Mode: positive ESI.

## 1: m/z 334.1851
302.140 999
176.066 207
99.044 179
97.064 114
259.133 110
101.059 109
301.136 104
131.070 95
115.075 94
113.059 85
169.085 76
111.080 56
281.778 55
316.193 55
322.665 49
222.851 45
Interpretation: Tentative composition C15H28NO7+. This spectrum alone may not be enough to confirm it. tR 2.6 min.

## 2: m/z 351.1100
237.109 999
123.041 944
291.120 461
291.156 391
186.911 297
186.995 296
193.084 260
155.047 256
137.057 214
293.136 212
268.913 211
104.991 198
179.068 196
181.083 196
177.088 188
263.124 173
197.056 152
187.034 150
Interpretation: No annotation. tR 2.6 min.

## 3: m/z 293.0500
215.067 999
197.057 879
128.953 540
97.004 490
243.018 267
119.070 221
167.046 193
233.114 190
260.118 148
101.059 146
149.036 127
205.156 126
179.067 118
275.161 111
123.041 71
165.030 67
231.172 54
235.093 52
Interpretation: Small ions: 119.070 C5H11O3+, 101.059 C5H9O2+. tR 2.6 min.

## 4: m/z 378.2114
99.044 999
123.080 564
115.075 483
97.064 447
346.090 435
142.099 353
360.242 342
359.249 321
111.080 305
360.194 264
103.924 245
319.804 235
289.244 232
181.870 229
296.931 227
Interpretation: Tentative composition C17H32NO8+. This ion alone may not settle the call. tR 2.6 min.
Peak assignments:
- 97.064 C6H9O+
- 99.044 C5H7O2+
- 111.080 C7H11O+
- 115.075 C6H11O2+
- 123.080 C8H11O+

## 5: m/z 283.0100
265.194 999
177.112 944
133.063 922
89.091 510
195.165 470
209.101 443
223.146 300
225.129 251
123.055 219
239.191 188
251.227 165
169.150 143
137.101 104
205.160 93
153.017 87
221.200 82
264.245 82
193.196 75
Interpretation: Small ions: 123.055 C6H7N2O+. tR 2.7 min.

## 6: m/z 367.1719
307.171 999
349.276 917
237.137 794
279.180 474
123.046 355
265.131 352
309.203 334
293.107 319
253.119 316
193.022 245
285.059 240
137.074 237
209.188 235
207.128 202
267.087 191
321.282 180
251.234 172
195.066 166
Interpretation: Tentative composition C17H28NaO7+. This scan alone may not settle the call. Much of the strong signal is not assigned to this ion. tR 2.8 min.

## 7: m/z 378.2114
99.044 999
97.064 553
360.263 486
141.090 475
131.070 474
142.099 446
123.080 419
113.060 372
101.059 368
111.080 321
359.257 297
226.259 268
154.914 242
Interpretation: Tentative composition C17H32NO8+. This ion alone may not settle the call. tR 2.8 min.
Peak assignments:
- 97.064 C6H9O+
- 99.044 C5H7O2+
- 101.059 C5H9O2+
- 111.080 C7H11O+
- 113.060 C6H9O2+
- 123.080 C8H11O+
- 131.070 C6H11O3+
- 141.090 C8H13O2+

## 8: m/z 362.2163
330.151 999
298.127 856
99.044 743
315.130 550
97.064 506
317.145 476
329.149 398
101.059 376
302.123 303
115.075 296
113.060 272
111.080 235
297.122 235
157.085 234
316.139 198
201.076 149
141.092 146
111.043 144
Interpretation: The ion is C17H32NO7+. This scan alone may not settle the call. tR 2.8 min.

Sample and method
Organism: Homo sapiens
MS platform: LTQ Velos ETD
Method: LC-MS/MS lipidomics, positive mode
Material: blood plasma
Dataset: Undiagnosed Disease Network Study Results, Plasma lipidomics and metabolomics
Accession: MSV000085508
